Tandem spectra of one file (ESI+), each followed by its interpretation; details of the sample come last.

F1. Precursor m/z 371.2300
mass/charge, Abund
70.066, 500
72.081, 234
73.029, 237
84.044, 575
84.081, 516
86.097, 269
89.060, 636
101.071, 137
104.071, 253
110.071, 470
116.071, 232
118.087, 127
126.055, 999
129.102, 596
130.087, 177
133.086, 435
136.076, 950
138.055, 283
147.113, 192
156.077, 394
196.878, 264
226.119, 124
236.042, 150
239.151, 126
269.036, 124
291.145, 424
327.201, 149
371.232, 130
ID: By mass alone: 138.055 C7H8NO2+, 136.076 C8H10NO+, 130.087 C6H12NO2+, 118.087 C5H12NO2+, 116.071 C5H10NO2+, 104.071 C4H10NO2+, 101.071 C4H9N2O+, 89.060 C4H9O2+, 86.097 C5H12N+, 84.081 C5H10N+, 84.044 C4H6NO+, 73.029 C3H5O2+, 72.081 C4H10N+, 70.066 C4H8N+. Often a marker: 136.076 (tyrosine immonium), 89.060 (polyethylene glycol unit), 86.097 (leucine or isoleucine immonium); isomers are possible. RT = 15 s

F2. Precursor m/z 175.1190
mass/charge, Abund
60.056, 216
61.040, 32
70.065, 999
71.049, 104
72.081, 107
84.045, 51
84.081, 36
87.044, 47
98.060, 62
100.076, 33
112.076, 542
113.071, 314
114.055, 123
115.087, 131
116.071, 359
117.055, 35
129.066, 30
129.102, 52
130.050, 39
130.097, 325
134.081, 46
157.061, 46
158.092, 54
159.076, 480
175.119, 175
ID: [M+H]+ of C6H14N4O2, probably Arginine, NC(N)=NCCCC(N)C(=O)O. Class: Carboxylic acids and derivatives. RT = 15 s.
Peak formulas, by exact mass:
70.065 C4H8N+
71.049 C4H7O+
72.081 C4H10N+
84.045 C4H6NO+ (loss of C2H9N3O)
87.044 C4H7O2+ (loss of C2H8N4)
98.060 C5H8NO+ (loss of CH7N3O)
113.071 C5H9N2O+ (loss of CH6N2O)
114.055 C5H8NO2+ (loss of CH7N3)
115.087 C5H11N2O+ (loss of CH4N2O)
116.071 C5H10NO2+ (piece *CCCC(N)C(=O)O)
130.097 C5H12N3O+ (loss of CH3NO)
158.092 C6H12N3O2+ (loss of NH3)
175.119 C6H15N4O2+ precursor
Candidates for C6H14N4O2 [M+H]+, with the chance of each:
Arginine, NC(N)=NCCCC(N)C(=O)O 0.89
something else 0.11

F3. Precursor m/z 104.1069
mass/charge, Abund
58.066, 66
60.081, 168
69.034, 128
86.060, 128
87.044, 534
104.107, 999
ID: The ion is C5H14NO+. RT = 16 s

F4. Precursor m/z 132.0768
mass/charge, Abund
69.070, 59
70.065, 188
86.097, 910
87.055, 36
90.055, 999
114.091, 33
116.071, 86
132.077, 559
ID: [M+H]+ of C4H9N3O2, probably Creatine, CN(CC(=O)O)C(=N)N. RT = 17 s

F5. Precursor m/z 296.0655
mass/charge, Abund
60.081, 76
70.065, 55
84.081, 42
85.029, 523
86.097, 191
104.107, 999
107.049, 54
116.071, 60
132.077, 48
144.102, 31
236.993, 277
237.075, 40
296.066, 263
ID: [M+K]+ of C8H20NO6P, probably Glycero-3-phosphocholine, C[N+](C)(C)CCOP(=O)([O-])OCC(O)CO. Class: Glycerophospholipids. RT = 17 s.
Peak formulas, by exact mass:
60.081 C3H10N+ protonated trimethylamine
70.065 C4H8N+
84.081 C5H10N+
85.029 C4H5O2+
86.097 C5H12N+
104.107 C5H14NO+ choline
107.049 C7H7O+
116.071 C5H10NO2+
236.993 C5H11KO6P+ (piece *CCOP(=O)([O-])OCC(O)CO)
296.066 C8H20KNO6P+ precursor
Candidates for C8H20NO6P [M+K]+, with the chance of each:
Glycero-3-phosphocholine, C[N+](C)(C)CCOP(=O)([O-])OCC(O)CO 0.89
something else 0.11

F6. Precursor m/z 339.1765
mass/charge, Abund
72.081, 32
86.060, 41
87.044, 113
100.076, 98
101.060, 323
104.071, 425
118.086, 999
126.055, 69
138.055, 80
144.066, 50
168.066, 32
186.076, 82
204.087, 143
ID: By mass alone: 144.066 C6H10NO3+, 118.086 C5H12NO2+, 104.071 C4H10NO2+, 87.044 C4H7O2+. Formula candidates: C13H27N2O8+ 0.32. RT = 18 s

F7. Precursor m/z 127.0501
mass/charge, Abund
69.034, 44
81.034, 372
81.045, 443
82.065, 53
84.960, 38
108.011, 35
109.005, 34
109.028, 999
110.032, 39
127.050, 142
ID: Ion C5H7N2O2+, likely [M+H]+ of C5H6N2O2; structure open. RT = 18 s

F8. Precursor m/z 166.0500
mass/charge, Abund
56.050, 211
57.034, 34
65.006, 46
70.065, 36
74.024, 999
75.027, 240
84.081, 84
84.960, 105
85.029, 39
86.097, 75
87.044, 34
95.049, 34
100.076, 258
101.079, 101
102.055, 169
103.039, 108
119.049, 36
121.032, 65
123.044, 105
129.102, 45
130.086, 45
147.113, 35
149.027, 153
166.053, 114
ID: Neutral losses: HNCO to 123.044. Formula candidates: C8H8NO3+ 0.79. Top candidate: [M+H]+ of C8H7NO3. If C8H8NO3+: main product ions: 123.044 C7H7O2+, 74.024 C2H4NO2+. RT = 19 s

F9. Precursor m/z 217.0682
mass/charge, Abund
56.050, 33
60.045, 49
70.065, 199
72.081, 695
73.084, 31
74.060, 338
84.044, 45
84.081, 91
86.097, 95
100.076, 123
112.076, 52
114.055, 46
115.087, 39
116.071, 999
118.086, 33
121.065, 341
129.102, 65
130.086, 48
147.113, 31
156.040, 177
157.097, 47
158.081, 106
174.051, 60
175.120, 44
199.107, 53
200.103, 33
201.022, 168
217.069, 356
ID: By mass alone: 74.060 C3H8NO+, 70.065 C4H8N+. Often a marker: 70.065 (proline immonium); isomers are possible. RT = 20 s

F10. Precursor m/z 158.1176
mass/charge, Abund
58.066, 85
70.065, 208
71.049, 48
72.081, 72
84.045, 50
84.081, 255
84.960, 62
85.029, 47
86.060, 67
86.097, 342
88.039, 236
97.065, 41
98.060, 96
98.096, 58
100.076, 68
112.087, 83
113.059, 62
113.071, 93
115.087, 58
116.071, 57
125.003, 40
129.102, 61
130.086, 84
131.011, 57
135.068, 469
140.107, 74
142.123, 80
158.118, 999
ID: Ion C8H16NO2+, likely [M+H]+ of C8H15NO2; structure open. RT = 21 s.
Peak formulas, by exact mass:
58.066 C3H8N+
70.065 C4H8N+ (loss of C4H8O2)
71.049 C4H7O+ (loss of C4H9NO)
72.081 C4H10N+ (loss of C4H6O2)
84.045 C4H6NO+ (loss of C4H10O)
84.081 C5H10N+ (loss of C3H6O2)
85.029 C4H5O2+ (loss of C4H11N)
86.060 C4H8NO+ (loss of C4H8O)
86.097 C5H12N+ (loss of C3H4O2)
88.039 C3H6NO2+ (loss of C5H10)
97.065 C6H9O+ (loss of C2H7NO)
98.060 C5H8NO+ (loss of C3H8O)
98.096 C6H12N+ (loss of C2H4O2)
100.076 C5H10NO+ (loss of C3H6O)
113.059 C6H9O2+ (loss of C2H7N)
116.071 C5H10NO2+ (loss of C3H6)
130.086 C6H12NO2+ (loss of C2H4)
140.107 C8H14NO+ (loss of H2O)
158.118 C8H16NO2+ precursor
Candidates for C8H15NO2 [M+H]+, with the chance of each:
CC(C)CNC(=O)C=CCO (in silico) 0.04
N-(2-hydroxyethyl)hex-3-enamide, CCC=CCC(=O)NCCO 0.03
CCC(C)CNC(=O)C(C)=O (in silico) 0.03
something else 0.90

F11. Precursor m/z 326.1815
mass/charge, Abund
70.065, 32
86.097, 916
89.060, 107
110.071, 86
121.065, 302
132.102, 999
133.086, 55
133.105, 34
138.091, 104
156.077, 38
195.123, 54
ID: Ion formula probably C14H24N5O4+. The call may need more than this one scan. RT = 21 s.
Peak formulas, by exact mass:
86.097 C5H12N+
110.071 C5H8N3+
121.065 C8H9O+
132.102 C6H14NO2+
138.091 C8H12NO+
195.123 C9H15N4O+

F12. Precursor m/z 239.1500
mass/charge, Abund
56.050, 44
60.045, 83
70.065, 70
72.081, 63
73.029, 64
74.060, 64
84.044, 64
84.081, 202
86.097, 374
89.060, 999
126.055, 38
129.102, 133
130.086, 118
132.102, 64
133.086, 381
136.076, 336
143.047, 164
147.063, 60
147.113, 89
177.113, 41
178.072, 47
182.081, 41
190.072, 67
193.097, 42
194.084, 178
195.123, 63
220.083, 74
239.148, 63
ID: By mass alone: 130.086 C6H12NO2+, 89.060 C4H9O2+, 86.097 C5H12N+, 84.081 C5H10N+, 84.044 C4H6NO+, 74.060 C3H8NO+, 72.081 C4H10N+, 70.065 C4H8N+, 60.045 C2H6NO+. Often a marker: 89.060 (polyethylene glycol unit), 86.097 (leucine or isoleucine immonium), 84.081 (lysine or pipecolate immonium); isomers are possible. RT = 22 s

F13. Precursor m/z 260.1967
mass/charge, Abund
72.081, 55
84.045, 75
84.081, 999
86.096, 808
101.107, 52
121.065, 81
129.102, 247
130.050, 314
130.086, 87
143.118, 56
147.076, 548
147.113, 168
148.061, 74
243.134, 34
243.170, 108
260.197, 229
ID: [M+H]+ of C12H25N3O3; probably H-Lys-Leu-OH, CC(C)CC(NC(=O)C(N)CCCCN)C(=O)O or a near isomer. Class: Carboxylic acids and derivatives. RT = 22 s.
Peak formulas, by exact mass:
72.081 C4H10N+
84.045 C4H6NO+
84.081 C5H10N+
86.096 C5H12N+
101.107 C5H13N2+
121.065 C8H9O+
129.102 C6H13N2O+
130.050 C5H8NO3+
130.086 C6H12NO2+
143.118 C7H15N2O+
147.076 C5H11N2O3+
147.113 C6H15N2O2+
243.170 C12H23N2O3+ (loss of NH3)
260.197 C12H26N3O3+ precursor
Candidates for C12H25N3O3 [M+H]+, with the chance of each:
Lysyl-Isoleucine, CCC(C)C(NC(=O)C(N)CCCCN)C(=O)O 0.09
isoleucyl-lysine, CCC(C)C(N)C(=O)NC(CCCCN)C(=O)O 0.05
H-Lys-Leu-OH, CC(C)CC(NC(=O)C(N)CCCCN)C(=O)O 0.05
6-amino-2-(2-aminohexanoylamino)hexanoic acid, CCCCC(N)C(=O)NC(CCCCN)C(=O)O 0.03
something else 0.78

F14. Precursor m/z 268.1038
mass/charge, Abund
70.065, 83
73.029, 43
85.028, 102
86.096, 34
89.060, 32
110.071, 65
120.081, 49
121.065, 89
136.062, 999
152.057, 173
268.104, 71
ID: Tentatively Adenosine, Nc1ncnc2c1ncn2C1OC(CO)C(O)C1O (C10H13N5O4, [M+H]+). Class: Purine nucleosides. RT = 23 s.
Peak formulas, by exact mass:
70.065 C4H8N+
73.029 C3H5O2+
85.028 C4H5O2+
110.071 C5H8N3+
120.081 C8H10N+
136.062 C5H6N5+
152.057 C5H6N5O+
268.104 C10H14N5O4+ precursor
Candidates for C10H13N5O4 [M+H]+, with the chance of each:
Adenosine, Nc1ncnc2c1ncn2C1OC(CO)C(O)C1O 0.63
something else 0.37

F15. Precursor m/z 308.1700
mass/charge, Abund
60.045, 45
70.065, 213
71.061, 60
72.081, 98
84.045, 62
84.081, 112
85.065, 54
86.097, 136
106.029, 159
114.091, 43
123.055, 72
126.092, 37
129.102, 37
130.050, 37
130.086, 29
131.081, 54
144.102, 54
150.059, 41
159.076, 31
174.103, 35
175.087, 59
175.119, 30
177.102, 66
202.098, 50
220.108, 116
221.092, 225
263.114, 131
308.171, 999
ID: Ion formula probably C14H22N5O3+. RT = 26 s.
Peak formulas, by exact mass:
60.045 C2H6NO+
70.065 C4H8N+
71.061 C3H7N2+
72.081 C4H10N+
84.045 C4H6NO+
84.081 C5H10N+
85.065 C5H9O+
86.097 C5H12N+
106.029 C6H4NO+
114.091 C6H12NO+
123.055 C6H7N2O+
126.092 C7H12NO+
129.102 C6H13N2O+
130.050 C5H8NO3+
130.086 C6H12NO2+
131.081 C5H11N2O2+
144.102 C7H14NO2+
159.076 C6H11N2O3+
174.103 C10H12N3+
175.087 C10H11N2O+
175.119 C6H15N4O2+
177.102 C10H13N2O+
202.098 C11H12N3O+
220.108 C11H14N3O2+ (loss of C3H8N2O)
221.092 C11H13N2O3+ (loss of C3H9N3)
263.114 C12H15N4O3+ (loss of C2H7N)
308.171 C14H22N5O3+ precursor

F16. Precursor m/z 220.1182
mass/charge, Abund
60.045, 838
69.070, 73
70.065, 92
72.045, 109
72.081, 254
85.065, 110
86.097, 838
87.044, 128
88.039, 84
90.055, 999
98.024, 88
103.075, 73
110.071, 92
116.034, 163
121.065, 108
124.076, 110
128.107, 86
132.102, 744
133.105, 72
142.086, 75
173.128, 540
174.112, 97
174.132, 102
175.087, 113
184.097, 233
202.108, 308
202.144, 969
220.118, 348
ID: [M+H]+ of C9H17NO5, probably pantothenic acid, CC(C)(CO)C(O)C(=O)NCCC(=O)O. Class: Organooxygen compounds. RT = 27 s.
Peak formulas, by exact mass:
60.045 C2H6NO+
69.070 C5H9+
70.065 C4H8N+
72.045 C3H6NO+
72.081 C4H10N+
85.065 C5H9O+
86.097 C5H12N+
87.044 C4H7O2+
88.039 C3H6NO2+
90.055 C3H8NO2+
98.024 C4H4NO2+
103.075 C5H11O2+ (piece *C(O)C(C)(C)CO)
116.034 C4H6NO3+ (piece *C(=O)NCCC(=O)O)
121.065 C8H9O+ (loss of CH9NO4)
124.076 C7H10NO+ (loss of C2H8O4)
128.107 C7H14NO+ (loss of C2H4O4)
132.102 C6H14NO2+ (loss of C3H4O3)
142.086 C7H12NO2+ (loss of C2H6O3)
174.112 C8H16NO3+ (loss of CH2O2)
184.097 C9H14NO3+ (loss of 2 H2O)
202.108 C9H16NO4+ (loss of H2O)
220.118 C9H18NO5+ precursor
Candidates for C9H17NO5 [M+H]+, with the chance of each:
pantothenic acid, CC(C)(CO)C(O)C(=O)NCCC(=O)O 0.74
CC(C)(CO)C(O)C(=O)OCCC(N)=O 0.06
3-[(2,4-dihydroxy-4-methylpentanoyl)amino]propanoic acid, CC(C)(O)CC(O)C(=O)NCCC(=O)O 0.05
something else 0.15

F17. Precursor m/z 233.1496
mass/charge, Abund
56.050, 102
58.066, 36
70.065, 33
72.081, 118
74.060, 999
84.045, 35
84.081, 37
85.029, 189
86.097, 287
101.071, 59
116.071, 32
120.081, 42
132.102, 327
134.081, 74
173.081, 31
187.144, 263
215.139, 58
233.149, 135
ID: Ion C10H21N2O4+, likely [M+H]+ of C10H20N2O4; structure open. Class: Carboxylic acids and derivatives. RT = 28 s.
Peak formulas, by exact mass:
56.050 C3H6N+
72.081 C4H10N+
74.060 C3H8NO+
85.029 C4H5O2+
86.097 C5H12N+
101.071 C4H9N2O+
120.081 C8H10N+
132.102 C6H14NO2+
134.081 C5H12NO3+ (loss of C5H9NO)
187.144 C9H19N2O2+ (loss of CH2O2)
215.139 C10H19N2O3+ (loss of H2O)
233.149 C10H21N2O4+ precursor
Candidates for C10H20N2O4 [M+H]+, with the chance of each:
Threonylleucine, CC(C)CC(NC(=O)C(N)C(C)O)C(=O)O 0.30
Thr-Ile, CCC(C)C(NC(=O)C(N)C(C)O)C(=O)O 0.10
something else 0.60

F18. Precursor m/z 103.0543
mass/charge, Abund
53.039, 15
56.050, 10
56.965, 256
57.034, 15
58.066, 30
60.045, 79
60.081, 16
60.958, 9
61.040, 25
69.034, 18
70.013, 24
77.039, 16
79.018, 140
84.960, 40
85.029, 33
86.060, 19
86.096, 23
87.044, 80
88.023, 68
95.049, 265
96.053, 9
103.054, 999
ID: The ion is C8H7+. A better scan would help confirm this. RT = 30 s

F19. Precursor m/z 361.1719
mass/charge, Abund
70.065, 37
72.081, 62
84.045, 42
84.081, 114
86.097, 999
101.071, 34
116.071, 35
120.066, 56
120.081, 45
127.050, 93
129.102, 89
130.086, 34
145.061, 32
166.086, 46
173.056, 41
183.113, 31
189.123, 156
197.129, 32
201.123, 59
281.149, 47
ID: Ion formula probably C14H25N4O7+. RT = 30 s.
Peak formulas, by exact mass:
72.081 C4H10N+
84.045 C4H6NO+
84.081 C5H10N+
86.097 C5H12N+
120.066 C4H10NO3+
120.081 C8H10N+
127.050 C5H7N2O2+
129.102 C6H13N2O+
166.086 C9H12NO2+
173.056 C6H9N2O4+
189.123 C8H17N2O3+
201.123 C9H17N2O3+

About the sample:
Source given for the study: environmental samples
Acquired on: Q Exactive
Study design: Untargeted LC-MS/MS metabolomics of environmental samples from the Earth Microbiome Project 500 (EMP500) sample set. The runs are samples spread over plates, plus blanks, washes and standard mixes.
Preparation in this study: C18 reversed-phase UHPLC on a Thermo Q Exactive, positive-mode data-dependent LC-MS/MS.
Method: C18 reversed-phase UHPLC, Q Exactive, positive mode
Title: EMP 500 Metabolomics
Accession: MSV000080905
